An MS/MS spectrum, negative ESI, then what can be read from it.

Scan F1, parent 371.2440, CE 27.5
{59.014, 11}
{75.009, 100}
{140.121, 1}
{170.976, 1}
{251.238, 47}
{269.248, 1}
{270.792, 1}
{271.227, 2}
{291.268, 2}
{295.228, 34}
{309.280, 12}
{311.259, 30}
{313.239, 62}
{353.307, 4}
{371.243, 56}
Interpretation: Peaks explained: 313.239 C18H33O4-, 251.238 C17H31O-, 75.009 C2H3O3-. [M-H]- of C20H36O6; a weak lead is 18-(carboxymethoxy)-18-oxooctadecanoic acid, O=C(O)CCCCCCCCCCCCCCCCC(=O)OCC(=O)O or something close to it.
Chance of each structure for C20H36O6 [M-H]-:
- 18-(carboxymethoxy)-18-oxooctadecanoic acid, O=C(O)CCCCCCCCCCCCCCCCC(=O)OCC(=O)O 0.64
- none of these 0.36

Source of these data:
Organism listed for the study: Taxus wallichiana var. chinensis
Acquired on: Q Exactive
Dataset: Reference metabolome of Taxus wallichiana var. chinensis, several tissues, redundant spectra removed
